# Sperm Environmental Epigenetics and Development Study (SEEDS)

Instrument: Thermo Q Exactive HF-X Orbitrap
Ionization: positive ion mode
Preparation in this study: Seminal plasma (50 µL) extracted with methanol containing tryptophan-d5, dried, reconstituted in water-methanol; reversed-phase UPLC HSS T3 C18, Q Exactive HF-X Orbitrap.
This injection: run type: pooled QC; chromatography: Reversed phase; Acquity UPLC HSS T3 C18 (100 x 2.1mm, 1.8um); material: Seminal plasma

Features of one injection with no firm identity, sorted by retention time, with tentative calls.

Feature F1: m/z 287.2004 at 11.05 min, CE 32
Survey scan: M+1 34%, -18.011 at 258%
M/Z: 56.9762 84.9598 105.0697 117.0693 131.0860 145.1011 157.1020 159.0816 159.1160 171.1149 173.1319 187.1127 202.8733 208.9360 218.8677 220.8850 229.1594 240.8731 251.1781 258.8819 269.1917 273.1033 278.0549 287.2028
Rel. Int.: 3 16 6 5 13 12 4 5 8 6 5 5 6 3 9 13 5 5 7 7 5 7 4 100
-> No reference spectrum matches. Formula: undetermined. By mass alone: 145.1011 C11H13+, 131.0860 C10H11+, 105.0697 C8H9+.

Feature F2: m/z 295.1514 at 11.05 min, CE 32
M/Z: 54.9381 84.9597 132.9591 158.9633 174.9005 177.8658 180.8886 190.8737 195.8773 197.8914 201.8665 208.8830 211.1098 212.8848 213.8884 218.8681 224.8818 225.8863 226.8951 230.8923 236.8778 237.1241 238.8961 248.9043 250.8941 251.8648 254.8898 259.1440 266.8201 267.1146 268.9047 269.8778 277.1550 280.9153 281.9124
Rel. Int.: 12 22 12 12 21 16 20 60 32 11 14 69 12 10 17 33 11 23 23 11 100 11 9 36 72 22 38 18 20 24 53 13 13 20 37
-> Likely inorganic or metal-containing ion. (p = 0.80) The spectrum may be mixed.

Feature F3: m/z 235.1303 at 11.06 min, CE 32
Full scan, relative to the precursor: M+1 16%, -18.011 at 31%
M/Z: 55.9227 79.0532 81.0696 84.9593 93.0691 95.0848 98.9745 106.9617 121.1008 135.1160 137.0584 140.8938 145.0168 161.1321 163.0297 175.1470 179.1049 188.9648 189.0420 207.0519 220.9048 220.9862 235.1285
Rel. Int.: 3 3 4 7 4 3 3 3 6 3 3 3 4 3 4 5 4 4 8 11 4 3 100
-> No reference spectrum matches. Formula: undetermined. By mass alone: 121.1008 C9H13+, 81.0696 C6H9+.

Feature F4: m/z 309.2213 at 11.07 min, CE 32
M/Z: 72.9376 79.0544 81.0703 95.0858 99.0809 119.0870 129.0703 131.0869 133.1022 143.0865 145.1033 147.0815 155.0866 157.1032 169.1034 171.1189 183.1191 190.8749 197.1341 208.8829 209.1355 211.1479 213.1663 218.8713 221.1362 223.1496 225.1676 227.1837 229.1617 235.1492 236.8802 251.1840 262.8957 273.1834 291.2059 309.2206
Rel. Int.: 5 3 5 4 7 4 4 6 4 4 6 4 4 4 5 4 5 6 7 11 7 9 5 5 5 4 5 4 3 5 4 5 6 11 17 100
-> The ion is C22H29O+. A better scan would help confirm this. The spectrum may be mixed.

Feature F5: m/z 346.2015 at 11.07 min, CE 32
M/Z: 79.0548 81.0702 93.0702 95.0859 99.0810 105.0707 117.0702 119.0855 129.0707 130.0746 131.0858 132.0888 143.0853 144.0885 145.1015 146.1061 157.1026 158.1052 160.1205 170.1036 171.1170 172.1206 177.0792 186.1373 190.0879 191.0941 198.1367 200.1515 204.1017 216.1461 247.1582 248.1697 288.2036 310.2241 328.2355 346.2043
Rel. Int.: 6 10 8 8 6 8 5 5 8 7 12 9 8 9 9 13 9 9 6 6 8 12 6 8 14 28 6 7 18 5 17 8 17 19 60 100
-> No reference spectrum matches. Formula: undetermined. Neutral losses: HCl to 310.2241. By mass alone: 171.1170 C13H15+, 170.1036 C6H12N5O+, 145.1015 C11H13+, 143.0853 C11H11+, 131.0858 C10H11+, 119.0855 C9H11+, 117.0702 C9H9+, 99.0810 C6H11O+, 95.0859 C7H11+, 93.0702 C7H9+, 81.0702 C6H9+, 79.0548 C6H7+. The spectrum may be mixed.

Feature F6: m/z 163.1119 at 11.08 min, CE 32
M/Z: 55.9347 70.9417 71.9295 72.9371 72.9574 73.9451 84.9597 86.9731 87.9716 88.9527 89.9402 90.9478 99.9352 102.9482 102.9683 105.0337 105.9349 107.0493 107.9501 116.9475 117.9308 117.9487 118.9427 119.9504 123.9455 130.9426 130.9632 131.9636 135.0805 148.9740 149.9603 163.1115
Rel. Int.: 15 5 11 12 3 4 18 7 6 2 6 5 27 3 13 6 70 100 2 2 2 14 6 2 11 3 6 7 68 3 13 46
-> Likely inorganic or metal-containing ion. (p = 0.80) The spectrum may be mixed.

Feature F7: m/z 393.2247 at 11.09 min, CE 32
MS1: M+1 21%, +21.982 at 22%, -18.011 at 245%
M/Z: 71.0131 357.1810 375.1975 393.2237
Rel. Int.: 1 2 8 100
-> The ion is C20H34NaO6+. A better scan would help confirm this.

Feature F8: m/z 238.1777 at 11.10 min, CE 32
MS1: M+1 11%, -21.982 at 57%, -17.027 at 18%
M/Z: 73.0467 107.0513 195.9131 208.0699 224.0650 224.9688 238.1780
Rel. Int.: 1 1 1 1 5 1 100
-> The ion is C12H25NNaO2+. Another ion of the same compound would help confirm this.

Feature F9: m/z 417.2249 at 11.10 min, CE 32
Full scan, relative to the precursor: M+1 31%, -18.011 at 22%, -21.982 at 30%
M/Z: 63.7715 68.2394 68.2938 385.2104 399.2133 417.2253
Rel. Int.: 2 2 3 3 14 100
label: - - - - [C22H32NaO5+ (loss of H2O)] [C22H34NaO6+ precursor]
-> Ion C22H34NaO6+, likely [M+Na]+ of C22H34O6; structure open. A better scan would help confirm this. (p = 0.92)

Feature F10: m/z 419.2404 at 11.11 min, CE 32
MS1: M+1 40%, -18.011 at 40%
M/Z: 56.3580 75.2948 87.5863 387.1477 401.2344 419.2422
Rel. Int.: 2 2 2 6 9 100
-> Best ion formula, uncertain: C22H36NaO6+. A better scan would help confirm this.

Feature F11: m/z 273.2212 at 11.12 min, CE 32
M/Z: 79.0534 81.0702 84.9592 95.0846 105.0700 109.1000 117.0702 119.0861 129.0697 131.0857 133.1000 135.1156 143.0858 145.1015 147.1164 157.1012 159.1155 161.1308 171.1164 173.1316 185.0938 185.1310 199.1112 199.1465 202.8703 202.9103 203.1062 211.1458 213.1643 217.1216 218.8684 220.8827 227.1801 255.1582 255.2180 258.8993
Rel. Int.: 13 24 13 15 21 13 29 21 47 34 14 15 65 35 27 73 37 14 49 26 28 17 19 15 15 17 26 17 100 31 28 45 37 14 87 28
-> The ion is C19H29O+. The spectrum may be mixed.

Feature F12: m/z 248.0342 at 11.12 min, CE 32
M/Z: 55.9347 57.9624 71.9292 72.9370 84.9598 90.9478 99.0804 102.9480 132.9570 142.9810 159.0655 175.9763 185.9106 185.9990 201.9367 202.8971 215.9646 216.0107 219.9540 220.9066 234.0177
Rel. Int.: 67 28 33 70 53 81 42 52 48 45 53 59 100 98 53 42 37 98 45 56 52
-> Likely inorganic or metal-containing ion. (p = 0.80)

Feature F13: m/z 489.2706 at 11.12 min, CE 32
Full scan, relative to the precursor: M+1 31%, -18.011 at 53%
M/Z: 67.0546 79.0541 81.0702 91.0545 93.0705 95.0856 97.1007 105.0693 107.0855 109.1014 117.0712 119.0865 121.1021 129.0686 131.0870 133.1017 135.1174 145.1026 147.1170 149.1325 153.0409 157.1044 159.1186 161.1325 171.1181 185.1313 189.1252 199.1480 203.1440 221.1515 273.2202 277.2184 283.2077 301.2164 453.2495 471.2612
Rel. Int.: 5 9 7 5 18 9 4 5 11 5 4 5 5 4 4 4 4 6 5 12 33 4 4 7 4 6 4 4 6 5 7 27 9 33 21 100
label: [C5H7+] [C6H7+] [C6H9+] [C7H7+] [C7H9+] [C7H11+] [C7H13+] [C8H9+] [C8H11+] [C8H13+] - [C9H11+] [C9H13+] - - [C10H13+] - - [C11H15+] [C11H17+] [C5H5N4O2+] - - [C12H17+] - - - [C15H19+] [C14H19O+] - - - - [C20H29O2+] [C25H33N4O4+ (loss of 2 H2O)] [C25H35N4O5+ (loss of H2O)]
-> Ion C25H37N4O6+, likely [M+H]+ of C25H36N4O6; structure open. (p = 0.77)

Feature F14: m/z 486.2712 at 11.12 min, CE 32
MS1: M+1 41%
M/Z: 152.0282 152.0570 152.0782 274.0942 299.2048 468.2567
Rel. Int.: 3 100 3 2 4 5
label: - [C5H6N5O+] - - - -
-> Best ion formula, uncertain: C25H36N5O5+. (p = 0.66)

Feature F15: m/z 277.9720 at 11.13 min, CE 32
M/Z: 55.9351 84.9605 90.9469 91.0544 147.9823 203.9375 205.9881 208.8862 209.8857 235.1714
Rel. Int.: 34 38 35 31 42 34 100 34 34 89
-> Likely inorganic or metal-containing ion. A better scan would help confirm this. (p = 0.78)

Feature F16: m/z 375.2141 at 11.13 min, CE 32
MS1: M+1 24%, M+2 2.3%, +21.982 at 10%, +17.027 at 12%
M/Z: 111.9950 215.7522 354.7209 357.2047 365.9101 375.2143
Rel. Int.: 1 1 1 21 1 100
label: - - - [C20H30NaO4+ (loss of H2O)] - [C20H32NaO5+ precursor]
-> Tentatively Prostaglandin E2, CCCCCC(O)C=CC1C(O)CC(=O)C1CC=CCCCC(=O)O or a related isomer (C20H32O5, [M+Na]+). Likely class: Fatty Acyls. (p = 0.52).
Ranked candidates for C20H32O5 [M+Na]+: 41% Prostaglandin E2, CCCCCC(O)C=CC1C(O)CC(=O)C1CC=CCCCC(=O)O | 22% PGI2, CCCCCC(O)C=CC1C(O)CC2OC(=CCCCC(=O)O)CC21 | 9% PGD2 (LMFA03010004), CCCCCC(O)C=CC1C(=O)CC(O)C1CC=CCCCC(=O)O | 4% CCCCCC1C(=O)CC(O)C1C=CC(O)CC=CCCCC(=O)O | 4% Prostaglandin H2, CCCCCC(O)C=CC1C2CC(OO2)C1CC=CCCCC(=O)O | 20% other
